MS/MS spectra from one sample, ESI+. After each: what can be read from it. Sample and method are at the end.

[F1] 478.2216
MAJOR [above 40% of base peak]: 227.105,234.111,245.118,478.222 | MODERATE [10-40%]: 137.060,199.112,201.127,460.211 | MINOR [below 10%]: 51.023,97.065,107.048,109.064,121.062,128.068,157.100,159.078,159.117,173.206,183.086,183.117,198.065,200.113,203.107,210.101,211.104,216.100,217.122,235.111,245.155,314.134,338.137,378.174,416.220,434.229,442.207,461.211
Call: C28H32NO6+; most likely C28H31NO6 as [M+H]+. No structure assigned. Confidence 0.79. RT = 354 s.
Assigned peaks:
  478.222 C28H32NO6+ (precursor)
  460.211 C28H30NO5+ loss of H2O
  416.220 C27H30NO3+ loss of CH2O3
  338.137 C20H20NO4+
  245.118 C15H17O3+
  235.111 C17H15O+
  234.111 C13H16NO3+
  227.105 C15H15O2+
  201.127 C14H17O+
  199.112 C14H15O+
  183.117 C14H15+
  159.117 C12H15+
  157.100 C12H13+
  137.060 C8H9O2+
  109.064 C7H9O+
  97.065 C6H9O+
  51.023 C4H3+

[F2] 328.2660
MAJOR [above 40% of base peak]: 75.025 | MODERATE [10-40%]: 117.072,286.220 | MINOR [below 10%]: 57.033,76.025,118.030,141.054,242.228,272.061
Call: Precursor loses C3H6 to 286.220. Tentative formulas, best first: C19H38NOS+ (76% of fragment height). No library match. RT = 353 s

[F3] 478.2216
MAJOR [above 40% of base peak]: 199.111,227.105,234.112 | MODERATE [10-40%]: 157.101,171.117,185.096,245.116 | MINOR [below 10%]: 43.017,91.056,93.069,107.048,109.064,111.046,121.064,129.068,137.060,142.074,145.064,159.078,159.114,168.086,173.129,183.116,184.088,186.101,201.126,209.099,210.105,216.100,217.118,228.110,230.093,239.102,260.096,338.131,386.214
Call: C28H32NO6+; most likely C28H31NO6 as [M+H]+. No structure assigned. Confidence 0.76. RT = 354 s.
Assigned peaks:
  245.116 C15H17O3+
  234.112 C13H16NO3+
  227.105 C15H15O2+
  201.126 C14H17O+
  199.111 C14H15O+
  185.096 C13H13O+
  183.116 C14H15+
  171.117 C13H15+
  157.101 C12H13+
  145.064 C10H9O+
  137.060 C8H9O2+
  121.064 C8H9O+
  109.064 C7H9O+
  107.048 C7H7O+
  93.069 C7H9+
  43.017 C2H3O+

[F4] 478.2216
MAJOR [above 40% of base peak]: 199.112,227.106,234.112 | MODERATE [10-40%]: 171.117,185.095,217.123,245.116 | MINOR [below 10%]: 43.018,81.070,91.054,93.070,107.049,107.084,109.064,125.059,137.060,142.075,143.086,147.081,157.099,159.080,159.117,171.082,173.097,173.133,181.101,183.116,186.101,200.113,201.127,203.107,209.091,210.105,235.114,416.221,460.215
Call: C28H32NO6+; most likely C28H31NO6 as [M+H]+. No structure assigned. Confidence 0.77. RT = 352 s.
Assigned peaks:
  245.116 C15H17O3+
  234.112 C13H16NO3+
  227.106 C15H15O2+
  217.123 C14H17O2+
  201.127 C14H17O+
  199.112 C14H15O+
  185.095 C13H13O+
  183.116 C14H15+
  181.101 C14H13+
  173.133 C13H17+
  171.117 C13H15+
  159.117 C12H15+
  159.080 C11H11O+
  137.060 C8H9O2+
  109.064 C7H9O+
  93.070 C7H9+

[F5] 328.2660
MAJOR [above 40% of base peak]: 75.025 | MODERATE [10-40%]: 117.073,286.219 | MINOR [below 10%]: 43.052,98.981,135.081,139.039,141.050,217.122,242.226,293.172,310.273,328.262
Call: Precursor loses C3H6 to 286.219. Tentative formulas, best first: C19H38NOS+ (64% of fragment height). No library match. RT = 351 s

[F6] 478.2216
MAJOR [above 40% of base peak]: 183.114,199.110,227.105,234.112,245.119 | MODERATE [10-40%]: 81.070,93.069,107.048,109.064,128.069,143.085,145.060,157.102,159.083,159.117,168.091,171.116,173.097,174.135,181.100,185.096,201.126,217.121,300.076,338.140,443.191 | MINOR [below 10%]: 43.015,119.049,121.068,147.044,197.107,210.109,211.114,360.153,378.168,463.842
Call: Ion formula probably C28H32NO6+. Confidence 0.72. RT = 356 s.
Assigned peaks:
  378.168 C23H24NO4+
  300.076 C20H12O3+•
  245.119 C18H15N+•
  234.112 C13H16NO3+
  227.105 C15H15O2+
  217.121 C14H17O2+
  201.126 C14H17O+
  199.110 C14H15O+
  185.096 C13H13O+
  181.100 C14H13+
  171.116 C13H15+
  159.117 C12H15+
  147.044 C9H7O2+
  143.085 C11H11+
  128.069 C6H10NO2+
  119.049 C8H7O+
  109.064 C7H9O+
  107.048 C7H7O+
  93.069 C7H9+
  81.070 C6H9+

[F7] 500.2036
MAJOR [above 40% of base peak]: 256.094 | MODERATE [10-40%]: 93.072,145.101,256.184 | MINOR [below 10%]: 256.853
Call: Ion formula probably C28H31NNaO6+. Another ion of the same compound would help confirm this. Confidence 0.69. RT = 353 s.
Assigned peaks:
  256.094 C13H15NNaO3+
  145.101 C11H13+

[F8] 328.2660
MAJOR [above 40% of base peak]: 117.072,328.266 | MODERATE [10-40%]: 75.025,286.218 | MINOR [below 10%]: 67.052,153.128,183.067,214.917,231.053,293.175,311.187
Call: Precursor loses C3H6 to 286.218. Tentative formulas, best first: C19H38NOS+ (68% of fragment height). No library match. RT = 353 s

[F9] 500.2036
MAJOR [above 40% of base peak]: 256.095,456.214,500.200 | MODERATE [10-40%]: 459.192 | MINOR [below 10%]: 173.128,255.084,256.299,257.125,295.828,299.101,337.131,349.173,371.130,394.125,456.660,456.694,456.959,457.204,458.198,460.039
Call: Ion formula probably C28H31NNaO6+. Another ion of the same compound would help confirm this. Confidence 0.69. RT = 354 s.
Assigned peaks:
  500.200 C28H31NNaO6+ (precursor)
  458.198 C28H28NO5+ loss of H3NaO
  456.214 C27H31NNaO4+ loss of CO2

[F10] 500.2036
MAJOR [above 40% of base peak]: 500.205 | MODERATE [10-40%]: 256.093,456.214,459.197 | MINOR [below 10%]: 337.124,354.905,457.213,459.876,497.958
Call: Ion formula probably C28H31NNaO6+. Another ion of the same compound would help confirm this. Confidence 0.69. RT = 354 s.
Assigned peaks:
  500.205 C28H31NNaO6+ (precursor)
  459.197 C26H30NNaO5+•
  456.214 C27H31NNaO4+ loss of CO2
  256.093 C13H15NNaO3+

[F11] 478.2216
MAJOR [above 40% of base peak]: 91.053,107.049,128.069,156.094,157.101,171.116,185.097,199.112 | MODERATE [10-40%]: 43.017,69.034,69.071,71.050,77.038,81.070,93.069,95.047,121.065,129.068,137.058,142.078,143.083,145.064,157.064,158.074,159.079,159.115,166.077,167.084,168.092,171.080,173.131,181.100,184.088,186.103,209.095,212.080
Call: Ion formula probably C28H32NO6+. This scan alone may not settle the call. Confidence 0.71. RT = 354 s.
Assigned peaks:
  209.095 C15H13O+
  199.112 C14H15O+
  184.088 C13H12O+•
  181.100 C14H13+
  173.131 C13H17+
  171.116 C13H15+
  171.080 C12H11O+
  168.092 C13H12+•
  167.084 C13H11+
  166.077 C13H10+•
  157.101 C12H13+
  157.064 C11H9O+
  145.064 C10H9O+
  142.078 C11H10+•
  121.065 C8H9O+
  107.049 C7H7O+
  93.069 C7H9+
  91.053 C7H7+
  81.070 C6H9+
  77.038 C6H5+
  71.050 C4H7O+
  69.034 C4H5O+
  43.017 C2H3O+

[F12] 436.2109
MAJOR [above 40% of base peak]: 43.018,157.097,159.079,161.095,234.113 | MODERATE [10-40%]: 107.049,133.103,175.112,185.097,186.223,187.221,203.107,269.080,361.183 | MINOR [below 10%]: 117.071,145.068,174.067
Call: Ion formula C26H30NO5+; adduct and structure open. This scan alone may not settle the call. Confidence 0.97. RT = 356 s.
Assigned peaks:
  269.080 C16H13O4+
  234.113 C13H16NO3+
  203.107 C13H15O2+
  175.112 C12H15O+
  161.095 C11H13O+
  117.071 C9H9+
  107.049 C7H7O+
  43.018 C2H3O+

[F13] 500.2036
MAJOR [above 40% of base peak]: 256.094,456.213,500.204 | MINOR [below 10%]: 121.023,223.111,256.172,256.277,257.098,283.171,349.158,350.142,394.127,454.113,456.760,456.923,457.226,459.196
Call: Ion formula probably C28H31NNaO6+. Another ion of the same compound would help confirm this. Confidence 0.68. RT = 353 s.
Assigned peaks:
  500.204 C28H31NNaO6+ (precursor)
  456.213 C27H31NNaO4+ loss of CO2

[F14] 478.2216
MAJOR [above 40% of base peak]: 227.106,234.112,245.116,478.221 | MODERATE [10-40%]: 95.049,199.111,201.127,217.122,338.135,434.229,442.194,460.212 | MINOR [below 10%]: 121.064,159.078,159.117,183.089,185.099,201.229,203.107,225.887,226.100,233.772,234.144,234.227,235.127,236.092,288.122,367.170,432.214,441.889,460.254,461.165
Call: C28H32NO6+; most likely C28H31NO6 as [M+H]+. No structure assigned. Confidence 0.79. RT = 356 s.
Assigned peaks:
  478.221 C28H32NO6+ (precursor)
  460.212 C28H30NO5+ loss of H2O
  434.229 C27H32NO4+ loss of CO2
  367.170 C26H23O2+
  245.116 C15H17O3+
  234.112 C13H16NO3+
  227.106 C15H15O2+
  217.122 C14H17O2+
  203.107 C13H15O2+
  201.127 C14H17O+
  199.111 C14H15O+
  159.117 C12H15+
  121.064 C8H9O+
  95.049 C6H7O+

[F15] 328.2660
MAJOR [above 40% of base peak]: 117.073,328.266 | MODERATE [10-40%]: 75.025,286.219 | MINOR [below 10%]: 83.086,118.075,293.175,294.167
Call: Precursor loses C3H6 to 286.219. Tentative formulas, best first: C19H38NOS+ (83% of fragment height). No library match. RT = 355 s

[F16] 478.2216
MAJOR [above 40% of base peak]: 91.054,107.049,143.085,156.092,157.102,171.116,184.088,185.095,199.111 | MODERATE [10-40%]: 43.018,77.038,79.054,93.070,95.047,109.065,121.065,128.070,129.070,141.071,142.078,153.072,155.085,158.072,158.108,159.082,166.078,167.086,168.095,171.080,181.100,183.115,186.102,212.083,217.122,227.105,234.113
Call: Ion formula probably C28H32NO6+. This scan alone may not settle the call. Confidence 0.70. RT = 352 s.
Assigned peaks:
  234.113 C13H16NO3+
  227.105 C15H15O2+
  217.122 C14H17O2+
  212.083 C14H12O2+•
  199.111 C14H15O+
  185.095 C13H13O+
  184.088 C13H12O+•
  181.100 C14H13+
  171.116 C13H15+
  171.080 C12H11O+
  167.086 C13H11+
  166.078 C13H10+•
  158.108 C12H14+•
  158.072 C11H10O+•
  157.102 C12H13+
  156.092 C12H12+•
  155.085 C12H11+
  143.085 C11H11+
  142.078 C11H10+•
  129.070 C10H9+
  128.070 C6H10NO2+
  121.065 C8H9O+
  109.065 C7H9O+
  107.049 C7H7O+
  93.070 C7H9+
  91.054 C7H7+
  79.054 C6H7+
  77.038 C6H5+
  43.018 C2H3O+

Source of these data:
Sample origin: Penicillium atrosanguineum
Mass spectrometer: 6545 Q-TOF LC/MS
Study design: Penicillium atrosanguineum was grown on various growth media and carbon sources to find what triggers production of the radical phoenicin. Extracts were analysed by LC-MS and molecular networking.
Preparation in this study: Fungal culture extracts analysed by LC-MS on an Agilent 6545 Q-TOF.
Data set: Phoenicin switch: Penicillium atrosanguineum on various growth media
